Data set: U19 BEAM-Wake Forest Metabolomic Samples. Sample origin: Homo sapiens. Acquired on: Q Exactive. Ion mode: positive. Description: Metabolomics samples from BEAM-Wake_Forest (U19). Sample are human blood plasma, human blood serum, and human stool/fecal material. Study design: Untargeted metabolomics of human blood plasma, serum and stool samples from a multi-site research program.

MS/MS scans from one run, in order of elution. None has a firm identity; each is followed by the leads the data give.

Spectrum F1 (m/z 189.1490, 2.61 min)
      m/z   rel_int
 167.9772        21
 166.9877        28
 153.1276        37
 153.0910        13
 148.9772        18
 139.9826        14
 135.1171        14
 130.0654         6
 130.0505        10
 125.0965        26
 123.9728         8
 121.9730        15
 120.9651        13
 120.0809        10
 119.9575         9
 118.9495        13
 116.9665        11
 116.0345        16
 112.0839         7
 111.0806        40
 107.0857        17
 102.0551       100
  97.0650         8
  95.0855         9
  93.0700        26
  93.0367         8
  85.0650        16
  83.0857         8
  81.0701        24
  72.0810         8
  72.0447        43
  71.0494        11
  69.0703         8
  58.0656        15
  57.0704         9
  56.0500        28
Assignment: Precursor loses 2 H2O to 153.1276, 3 H2O to 135.1171. Low-mass fragments fit 85.0650 C5H9O+, 83.0857 C6H11+, 71.0494 C4H7O+, 69.0703 C5H9+, 57.0704 C4H9+.

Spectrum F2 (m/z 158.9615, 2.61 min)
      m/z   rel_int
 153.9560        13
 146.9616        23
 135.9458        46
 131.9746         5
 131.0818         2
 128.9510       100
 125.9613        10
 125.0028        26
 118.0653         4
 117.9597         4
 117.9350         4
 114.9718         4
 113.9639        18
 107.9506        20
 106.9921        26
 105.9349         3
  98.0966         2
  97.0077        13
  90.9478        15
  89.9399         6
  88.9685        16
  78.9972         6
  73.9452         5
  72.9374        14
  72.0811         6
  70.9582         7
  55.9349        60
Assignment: Reads as inorganic or metal-containing ion. (p = 0.80)

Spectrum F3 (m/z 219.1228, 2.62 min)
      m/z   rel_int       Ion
 215.1285         4
 201.1129        27 C10H17O4+
 200.1292         6
 183.1021        17 C10H15O3+
 177.9672         9
 172.9526         5
 165.0912        32 C10H13O2+
 159.1293         4
 155.1068        16 C9H15O2+
 146.0191         7
 144.0446         5
 138.1002        11
 137.0965       100 C9H13O+
 119.0858        77  C9H11+
 109.1012        21  C8H13+
 101.0234        10 C4H5O3+
  99.0443         4 C5H7O2+
  97.0647         6  C6H9O+
  95.0856        28  C7H11+
  93.0700        14   C7H9+
  91.0543        12   C7H7+
  90.9766        15
  90.9477         4
  82.9450         9
  72.8960         4
  67.0545         5   C5H7+
  50.9393         3
Assignment: [M+H]+ of C10H18O5; a weak lead is 4-hydroxydecanedioic acid, O=C(O)CCCCCC(O)CCC(=O)O or something close to it. Likely class: Hydroxy acids and derivatives. (p = 0.67).
Structure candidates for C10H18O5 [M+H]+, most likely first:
Hydroxysebacic acid, O=C(O)CCCCCCC(O)CC(=O)O 30%
4-hydroxydecanedioic acid, O=C(O)CCCCCC(O)CCC(=O)O 5%
5-Hydroxysebacate, O=C(O)CCCCC(O)CCCC(=O)O 5%
2-Hydroxydecanedioic acid, O=C(O)CCCCCCCC(O)C(=O)O 3%
other 57%

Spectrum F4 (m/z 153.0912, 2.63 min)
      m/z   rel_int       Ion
 153.0913        18 C9H13O2+ precursor
 149.9617        10
 136.0761        12
 135.0806        12 C9H11O+
 131.9746        16
 131.9513        14
 130.0173        30
 125.0965        29 C8H13O+
 125.0600        11 C7H9O2+
 113.9639       100
 112.9668         8
 112.0064         8
 111.9685         8
 111.0806        38 C7H11O+
 111.0442        24 C6H7O2+
 110.0603        10
 109.1014        21  C8H13+
 108.0889         6
 108.0810         8
 107.0857        57  C8H11+
 102.0220        15
  95.0856        13  C7H11+
  95.0492         6  C6H7O+
  93.0700        36   C7H9+
  93.0337         6  C6H5O+
  90.9477         6
  89.0021        13
  88.0043         7
  85.9456        11
  84.0114         6
  83.9299        10
  81.0701        10   C6H9+
  79.0544         8   C6H7+
  72.9374        31
  67.0546        17   C5H7+
  51.9405         8
Assignment: Ion formula C9H13O2+; adduct and structure open. (p = 0.99)

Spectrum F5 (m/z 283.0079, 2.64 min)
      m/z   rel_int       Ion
 283.0082         2 C11H12BrN2O2+ precursor
 267.9792        56
 266.9847        13
 265.9813       100 C11H9BrNO2+
 239.0003         3
 237.0021         6 C10H10BrN2+
 225.9687        55
 224.9740         8
 224.0288         9
 223.9707        90 C9H7BrNO+
 209.9917         4
 195.9763         2
 187.0633         4
 182.0186         7
 169.0525         5
 158.0839         5
 144.0768         2
 143.0733        25 C10H9N+•
 131.0734         3
 117.0576        19 C8H7N+•
 109.0651         2
  60.0812        13
  57.0704         2
Assignment: [M+H]+ of C11H11BrN2O2; a weak lead is 5-Bromo-tryptophan, NC(Cc1c[nH]c2ccc(Br)cc12)C(=O)O or something close to it. Likely class: Indoles and derivatives. (p = 0.50).
Structure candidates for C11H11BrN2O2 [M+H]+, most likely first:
2-amino-3-(6-bromo-1H-indol-3-yl)propanoic acid, NC(Cc1c[nH]c2cc(Br)ccc12)C(=O)O 28%
5-Bromo-tryptophan, NC(Cc1c[nH]c2ccc(Br)cc12)C(=O)O 23%
other 49%

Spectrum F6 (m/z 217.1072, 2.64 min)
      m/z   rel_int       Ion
 217.1073        62 C10H17O5+ precursor
 201.1127         4
 200.1287        18
 200.1206         3
 199.0971        13 C10H15O4+
 194.9832         5
 194.9444         3
 189.0874        11
 177.9676         5
 176.9723        30
 174.0844        11
 173.0813        87 C8H13O4+
 172.9524         5
 172.9433         4
 156.0737        10
 155.0705       100 C8H11O3+
 143.0818         3
 137.0966         3
 130.0504         3
 129.0552        17 C6H9O3+
 128.9510        12
 127.0757         6 C7H11O2+
 112.0478         7
 111.0443        68 C6H7O2+
 107.0857         4
 102.0551        12
 101.0600        16 C5H9O2+
  90.9768         4
  89.0598        15 C4H9O2+
  88.9686         3
  85.0651         6  C5H9O+
  85.0285         6 C4H5O2+
  83.0493        20  C5H7O+
  82.9450         7
  80.9480        15
  55.0548         7   C4H7+
Assignment: Likely formula C10H16O5 ([M+H]+, ion C10H17O5+). (p = 0.71).
Structure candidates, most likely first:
Lactone G (AA-DEG), O=C1CCCCC(=O)OCCOCCO1 as [M+H]+ 45%
bis(2-hydroxyethyl) hexanedioate, O=C(CCCCC(=O)OCCO)OCCO as [M+H-H2O]+ 7%
other 48%

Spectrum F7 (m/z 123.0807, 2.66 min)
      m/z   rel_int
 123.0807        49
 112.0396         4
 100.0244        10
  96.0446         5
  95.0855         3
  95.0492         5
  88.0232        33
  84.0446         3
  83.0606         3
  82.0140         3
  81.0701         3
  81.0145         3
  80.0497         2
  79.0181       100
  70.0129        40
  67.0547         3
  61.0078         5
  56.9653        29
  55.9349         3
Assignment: Likely formula C8H10O ([M+H]+, ion C8H11O+).

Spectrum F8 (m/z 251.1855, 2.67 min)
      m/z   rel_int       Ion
 240.0865         3
 209.8313         3
 200.8498         3
 184.8893         5
 177.0553         5
 130.9669         4
 123.0808         3
 117.0912        17 C6H13O2+
  73.0652         3
  69.0999         2
  60.0530         7
  59.0496       100  C3H7O+
  57.0341         7  C3H5O+
  53.9315         2
Assignment: Tentatively Tetrapropylene glycol, CC(O)COC(C)COC(C)COC(C)CO (C12H26O5, [M+H]+). Likely class: Organooxygen compounds. (p = 0.51).
Structure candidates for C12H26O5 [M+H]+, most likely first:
Tetrapropylene glycol, CC(O)COC(C)COC(C)COC(C)CO 51%
CC(O)COCC(C)OC(C)COCC(C)O 7%
1-[2-[2-(2-hydroxypropoxy)propoxy]propoxy]propan-2-ol, CC(O)COCC(C)OCC(C)OCC(C)O 6%
3-[3-[3-(3-hydroxypropoxy)propoxy]propoxy]propan-1-ol, OCCCOCCCOCCCOCCCO 4%
other 32%

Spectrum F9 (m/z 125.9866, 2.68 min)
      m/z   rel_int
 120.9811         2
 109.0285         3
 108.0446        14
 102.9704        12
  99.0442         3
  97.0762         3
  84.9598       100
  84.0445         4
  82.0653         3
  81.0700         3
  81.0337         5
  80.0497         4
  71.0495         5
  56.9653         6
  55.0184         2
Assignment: Likely calcium adduct ion: CaC3H4NO2+. (p = 0.65)

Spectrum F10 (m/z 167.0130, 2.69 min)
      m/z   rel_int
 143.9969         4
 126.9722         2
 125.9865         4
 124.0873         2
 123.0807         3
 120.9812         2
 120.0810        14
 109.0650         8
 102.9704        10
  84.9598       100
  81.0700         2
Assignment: Likely calcium adduct ion: CaC5H7N2O2+. (p = 0.54)

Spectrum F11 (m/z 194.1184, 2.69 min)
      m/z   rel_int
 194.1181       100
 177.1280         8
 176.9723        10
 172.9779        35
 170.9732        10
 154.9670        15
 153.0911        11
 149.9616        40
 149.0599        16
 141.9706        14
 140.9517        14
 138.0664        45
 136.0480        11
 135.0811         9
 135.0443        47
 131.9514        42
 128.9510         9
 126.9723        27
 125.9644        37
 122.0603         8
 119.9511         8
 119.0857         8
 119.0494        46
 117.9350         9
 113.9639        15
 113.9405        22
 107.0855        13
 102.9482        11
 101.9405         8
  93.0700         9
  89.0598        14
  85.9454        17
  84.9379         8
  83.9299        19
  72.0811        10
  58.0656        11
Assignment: Ion formula probably C11H16NO2+. A better scan would help confirm this. Much of the strong signal is not assigned to this ion.

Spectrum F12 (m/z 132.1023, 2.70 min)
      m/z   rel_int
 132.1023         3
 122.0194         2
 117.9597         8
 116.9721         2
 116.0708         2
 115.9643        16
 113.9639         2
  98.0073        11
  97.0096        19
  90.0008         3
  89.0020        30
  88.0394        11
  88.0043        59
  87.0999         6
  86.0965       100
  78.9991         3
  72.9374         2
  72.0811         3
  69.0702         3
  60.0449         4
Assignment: Likely formula C6H13NO2 ([M+H]+, ion C6H14NO2+). Much of the strong signal is not assigned to this ion.

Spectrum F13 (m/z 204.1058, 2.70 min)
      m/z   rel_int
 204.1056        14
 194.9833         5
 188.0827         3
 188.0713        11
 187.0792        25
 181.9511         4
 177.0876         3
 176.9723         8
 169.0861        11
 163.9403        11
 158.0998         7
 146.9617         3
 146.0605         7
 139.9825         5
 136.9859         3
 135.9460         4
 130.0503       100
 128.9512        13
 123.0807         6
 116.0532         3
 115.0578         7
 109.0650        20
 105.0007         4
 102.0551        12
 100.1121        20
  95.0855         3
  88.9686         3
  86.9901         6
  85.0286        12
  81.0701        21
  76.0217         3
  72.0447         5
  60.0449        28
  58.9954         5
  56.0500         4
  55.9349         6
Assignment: Ion formula C9H18NO2S+; adduct and structure open. A better scan would help confirm this.

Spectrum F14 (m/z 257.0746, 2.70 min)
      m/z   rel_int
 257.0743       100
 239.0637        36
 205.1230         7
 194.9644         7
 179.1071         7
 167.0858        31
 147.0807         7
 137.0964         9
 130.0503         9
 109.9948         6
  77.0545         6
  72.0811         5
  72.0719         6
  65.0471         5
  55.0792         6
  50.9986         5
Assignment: Ion formula probably C14H13N2OS+. A better scan would help confirm this.

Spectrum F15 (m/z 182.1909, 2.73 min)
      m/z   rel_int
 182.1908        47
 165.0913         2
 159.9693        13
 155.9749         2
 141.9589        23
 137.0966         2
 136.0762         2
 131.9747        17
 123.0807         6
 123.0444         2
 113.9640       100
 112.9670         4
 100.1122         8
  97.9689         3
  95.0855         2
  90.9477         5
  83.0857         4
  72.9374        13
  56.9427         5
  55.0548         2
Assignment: Ion formula C12H24N+; adduct and structure open. Much of the strong signal is not assigned to this ion.

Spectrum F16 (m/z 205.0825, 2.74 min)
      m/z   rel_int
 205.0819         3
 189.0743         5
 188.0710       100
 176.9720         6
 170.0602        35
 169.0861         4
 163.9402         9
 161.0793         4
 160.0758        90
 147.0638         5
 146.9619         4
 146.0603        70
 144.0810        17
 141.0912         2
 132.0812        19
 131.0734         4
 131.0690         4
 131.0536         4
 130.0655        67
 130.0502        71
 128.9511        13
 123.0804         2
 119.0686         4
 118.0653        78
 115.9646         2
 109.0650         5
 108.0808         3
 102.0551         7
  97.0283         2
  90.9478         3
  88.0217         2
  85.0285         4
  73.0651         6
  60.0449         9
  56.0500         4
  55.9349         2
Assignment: Ion formula probably C7H13N2O5+. This spectrum alone may not be enough to confirm it. Much of the strong signal is not assigned to this ion.
